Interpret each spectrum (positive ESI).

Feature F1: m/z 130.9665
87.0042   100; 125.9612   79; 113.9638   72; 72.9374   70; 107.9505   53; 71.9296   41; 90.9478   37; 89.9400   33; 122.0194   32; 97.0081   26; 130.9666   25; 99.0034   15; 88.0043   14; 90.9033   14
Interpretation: Probably not a sample metabolite as such: iron adduct ion, FeC2H5NO2+. Confidence 0.97. tR 5 s.

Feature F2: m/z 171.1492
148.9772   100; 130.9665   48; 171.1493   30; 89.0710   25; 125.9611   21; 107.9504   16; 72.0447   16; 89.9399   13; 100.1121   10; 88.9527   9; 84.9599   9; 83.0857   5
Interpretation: Fragment formulas: 100.1121 C6H14N+, 89.0710 C3H9N2O+, 83.0857 C6H11+, 72.0447 C3H6NO+. Tentative composition C9H19N2O+. Some main peaks are unassigned, so the spectrum may be mixed. tR 10 s.

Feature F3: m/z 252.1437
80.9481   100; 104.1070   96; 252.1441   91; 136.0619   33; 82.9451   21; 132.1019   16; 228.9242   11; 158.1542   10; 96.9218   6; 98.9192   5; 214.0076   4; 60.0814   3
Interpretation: Tentative composition C10H22NO6+. tR 15 s.

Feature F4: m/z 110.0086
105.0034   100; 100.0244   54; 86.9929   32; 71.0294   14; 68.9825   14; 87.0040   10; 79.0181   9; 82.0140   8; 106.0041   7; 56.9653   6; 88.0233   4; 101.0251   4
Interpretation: Probably not a sample metabolite as such: magnesium adduct ion, MgC3H4NO2+. Confidence 0.96. tR 16 s.

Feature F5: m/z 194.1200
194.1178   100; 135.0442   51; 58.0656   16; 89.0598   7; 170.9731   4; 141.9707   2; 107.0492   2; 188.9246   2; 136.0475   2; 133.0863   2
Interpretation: Main product ions: 135.0442 C8H7O2+, 107.0492 C7H7O+, 58.0656 C3H8N+. C11H16NO2+; most likely C11H15NO2 as [M+H]+. No structure assigned. Confidence 0.84. tR 3 s.
Ranked candidates for C11H15NO2 [M+H]+: Butyl 4-aminobenzoate, CCCCOC(=O)c1ccc(N)cc1: 20%; pentyl pyridine-4-carboxylate, CCCCCOC(=O)c1ccncc1: 4%; not listed: 76%

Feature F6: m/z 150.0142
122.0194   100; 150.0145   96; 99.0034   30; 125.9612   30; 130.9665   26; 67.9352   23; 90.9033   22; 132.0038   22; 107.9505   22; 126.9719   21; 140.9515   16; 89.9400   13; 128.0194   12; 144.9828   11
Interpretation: Reads as inorganic or metal-containing ion. A better scan would help confirm this. Confidence 0.78. tR 11 s.

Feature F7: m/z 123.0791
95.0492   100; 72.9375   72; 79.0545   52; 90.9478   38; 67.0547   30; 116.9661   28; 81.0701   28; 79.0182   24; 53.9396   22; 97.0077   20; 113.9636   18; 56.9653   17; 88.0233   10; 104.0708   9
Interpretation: Fragment formulas: 95.0492 C6H7O+, 79.0545 C6H7+. Tentative composition C8H11O+. Confidence 0.73. tR 2 s.

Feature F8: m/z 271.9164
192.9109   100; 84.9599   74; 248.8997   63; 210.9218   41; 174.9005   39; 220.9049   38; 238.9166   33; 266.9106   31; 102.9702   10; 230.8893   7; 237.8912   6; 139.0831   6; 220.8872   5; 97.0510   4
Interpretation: Reads as inorganic or metal-containing ion. Confidence 0.80. tR 6 s.

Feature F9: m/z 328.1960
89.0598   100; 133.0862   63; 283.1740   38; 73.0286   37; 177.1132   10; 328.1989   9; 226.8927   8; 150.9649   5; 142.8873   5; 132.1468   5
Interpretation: Fragments: 283.1740 C12H27O7+, 177.1132 C8H17O4+, 133.0862 C6H13O3+, 89.0598 C4H9O2+, 73.0286 C3H5O2+. Likely O=COCCOCCOCCOCCOCCOCCO (C13H26O8, [M+NH4]+). Class: Carboxylic acids and derivatives. Confidence 0.74. tR 7 s.
Ranked candidates for C13H26O8 [M+NH4]+: O=COCCOCCOCCOCCOCCOCCO: 74%; not listed: 26%

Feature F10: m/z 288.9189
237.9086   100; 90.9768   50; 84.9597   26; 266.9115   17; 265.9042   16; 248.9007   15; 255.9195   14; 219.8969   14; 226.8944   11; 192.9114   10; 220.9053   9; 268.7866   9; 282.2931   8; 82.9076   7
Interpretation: Reads as inorganic or metal-containing ion. Confidence 0.80. tR 9 s.

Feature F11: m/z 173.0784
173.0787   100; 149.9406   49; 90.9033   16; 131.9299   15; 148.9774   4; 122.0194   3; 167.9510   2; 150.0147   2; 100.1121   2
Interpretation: Reads as inorganic or metal-containing ion. Confidence 0.80. tR 14 s.

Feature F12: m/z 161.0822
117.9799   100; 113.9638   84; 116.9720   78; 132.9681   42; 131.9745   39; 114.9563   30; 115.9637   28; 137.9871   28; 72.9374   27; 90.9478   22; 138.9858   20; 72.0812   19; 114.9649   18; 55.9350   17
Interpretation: Reads as inorganic or metal-containing ion. Confidence 0.80. tR 3 s.

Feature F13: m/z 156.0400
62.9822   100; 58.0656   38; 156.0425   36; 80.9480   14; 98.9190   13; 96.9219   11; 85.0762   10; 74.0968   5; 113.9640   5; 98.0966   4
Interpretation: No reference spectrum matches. No confident formula. tR 14 s.

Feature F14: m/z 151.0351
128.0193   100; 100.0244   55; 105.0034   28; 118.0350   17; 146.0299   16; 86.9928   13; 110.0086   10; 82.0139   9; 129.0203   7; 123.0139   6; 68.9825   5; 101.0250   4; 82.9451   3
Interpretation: Probably not a sample metabolite as such: magnesium adduct ion, MgC5H7N2O2+. Confidence 0.79. tR 16 s.

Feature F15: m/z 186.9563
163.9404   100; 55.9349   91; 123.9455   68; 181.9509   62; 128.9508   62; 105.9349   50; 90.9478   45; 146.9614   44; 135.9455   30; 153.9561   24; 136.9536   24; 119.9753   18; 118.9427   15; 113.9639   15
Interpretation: Reads as inorganic or metal-containing ion. Confidence 0.80. tR 5 s.

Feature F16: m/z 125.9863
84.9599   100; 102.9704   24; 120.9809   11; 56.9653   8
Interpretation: Probably not a sample metabolite as such: calcium adduct ion, CaC3H4NO2+. Confidence 0.65. tR 5 s.

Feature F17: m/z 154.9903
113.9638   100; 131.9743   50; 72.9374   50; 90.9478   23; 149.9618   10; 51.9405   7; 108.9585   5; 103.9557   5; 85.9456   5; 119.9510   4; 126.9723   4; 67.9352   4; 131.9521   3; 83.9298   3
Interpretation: Reads as inorganic or metal-containing ion. Confidence 0.80. tR 7 s.

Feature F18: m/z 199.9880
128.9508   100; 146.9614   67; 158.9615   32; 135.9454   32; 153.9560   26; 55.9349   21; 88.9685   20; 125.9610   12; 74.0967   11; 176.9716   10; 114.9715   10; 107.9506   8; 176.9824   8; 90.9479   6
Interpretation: Reads as inorganic or metal-containing ion. Confidence 0.80. tR 8 s.

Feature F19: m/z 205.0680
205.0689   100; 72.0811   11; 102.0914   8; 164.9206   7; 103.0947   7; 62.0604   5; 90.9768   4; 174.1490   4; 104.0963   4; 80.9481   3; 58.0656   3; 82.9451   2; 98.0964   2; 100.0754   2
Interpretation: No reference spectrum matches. No confident formula. By mass alone: 62.0604 C2H8NO+. tR 15 s.

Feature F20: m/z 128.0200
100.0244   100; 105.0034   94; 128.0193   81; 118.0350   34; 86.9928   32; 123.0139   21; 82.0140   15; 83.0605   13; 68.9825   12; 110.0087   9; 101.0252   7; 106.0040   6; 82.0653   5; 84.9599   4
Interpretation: Probably not a sample metabolite as such: magnesium adduct ion, MgC3H6NO3+. Confidence 0.73. tR 16 s.

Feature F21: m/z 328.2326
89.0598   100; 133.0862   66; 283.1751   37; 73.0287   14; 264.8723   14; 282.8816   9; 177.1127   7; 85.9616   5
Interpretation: Fragment formulas: 133.0862 C6H13O3+, 89.0598 C4H9O2+. Tentatively CCOCCOCCOCCOCCOCCOCCO (C14H30O7, [M+NH4]+). Class: Organooxygen compounds. Confidence 0.61. tR 12 s.
Ranked candidates for C14H30O7 [M+NH4]+: CCOCCOCCOCCOCCOCCOCCO: 61%; not listed: 39%

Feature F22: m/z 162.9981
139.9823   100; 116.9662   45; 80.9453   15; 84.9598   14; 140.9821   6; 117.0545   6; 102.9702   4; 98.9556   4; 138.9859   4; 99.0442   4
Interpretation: Reads as inorganic or metal-containing ion. A better scan would help confirm this. Confidence 0.78. tR 7 s.

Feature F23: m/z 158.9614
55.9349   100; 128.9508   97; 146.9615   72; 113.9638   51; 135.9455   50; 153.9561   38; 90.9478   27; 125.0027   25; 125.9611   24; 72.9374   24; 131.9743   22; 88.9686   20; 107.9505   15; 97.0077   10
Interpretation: Reads as inorganic or metal-containing ion. Confidence 0.80. tR 4 s.

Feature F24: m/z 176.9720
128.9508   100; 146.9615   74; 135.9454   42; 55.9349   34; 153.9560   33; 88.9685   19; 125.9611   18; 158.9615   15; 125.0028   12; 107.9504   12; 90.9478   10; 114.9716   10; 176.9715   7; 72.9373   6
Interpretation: Reads as inorganic or metal-containing ion. Confidence 0.80. tR 6 s.

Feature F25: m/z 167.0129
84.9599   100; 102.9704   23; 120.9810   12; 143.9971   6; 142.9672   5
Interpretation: Reads as inorganic or metal-containing ion. Confidence 0.80. tR 5 s.

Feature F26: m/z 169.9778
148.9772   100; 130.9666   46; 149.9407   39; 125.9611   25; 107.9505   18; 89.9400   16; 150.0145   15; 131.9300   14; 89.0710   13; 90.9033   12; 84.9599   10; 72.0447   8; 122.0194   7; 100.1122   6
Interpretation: Reads as inorganic or metal-containing ion. Confidence 0.80. tR 8 s.

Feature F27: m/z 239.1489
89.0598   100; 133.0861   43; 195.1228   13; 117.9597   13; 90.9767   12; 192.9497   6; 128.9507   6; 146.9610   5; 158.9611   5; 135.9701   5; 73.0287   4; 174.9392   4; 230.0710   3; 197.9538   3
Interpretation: Peaks explained: 195.1228 C8H19O5+, 133.0861 C6H13O3+, 89.0598 C4H9O2+. Tentatively pentaethylene glycol, OCCOCCOCCOCCOCCO (C10H22O6, [M+H]+). Confidence 0.56. tR 14 s.
Ranked candidates for C10H22O6 [M+H]+: pentaethylene glycol, OCCOCCOCCOCCOCCO: 56%; not listed: 44%

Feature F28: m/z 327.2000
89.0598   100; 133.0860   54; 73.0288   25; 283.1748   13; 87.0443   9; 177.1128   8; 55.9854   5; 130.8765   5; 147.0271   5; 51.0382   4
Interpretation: Main product ions: 283.1748 C12H27O7+, 177.1128 C8H17O4+, 133.0860 C6H13O3+, 89.0598 C4H9O2+, 87.0443 C4H7O2+, 73.0288 C3H5O2+. Likely heptaethylene glycol, OCCOCCOCCOCCOCCOCCOCCO (C14H30O8, [M+H]+). Class: Organooxygen compounds. Confidence 0.74. tR 8 s.
Ranked candidates for C14H30O8 [M+H]+: heptaethylene glycol, OCCOCCOCCOCCOCCOCCOCCO: 74%; not listed: 26%

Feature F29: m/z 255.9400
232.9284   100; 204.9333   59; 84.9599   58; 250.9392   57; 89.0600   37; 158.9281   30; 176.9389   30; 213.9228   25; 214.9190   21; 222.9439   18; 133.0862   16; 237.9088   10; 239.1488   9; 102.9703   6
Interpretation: Reads as inorganic or metal-containing ion. Confidence 0.80. tR 8 s.

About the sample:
Source given for the study: environmental samples
Acquired on: Q Exactive
Preparation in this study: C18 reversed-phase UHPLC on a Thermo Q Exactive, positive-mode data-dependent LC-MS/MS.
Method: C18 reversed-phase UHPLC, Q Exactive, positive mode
Data set: EMP 500 Metabolomics
Tags: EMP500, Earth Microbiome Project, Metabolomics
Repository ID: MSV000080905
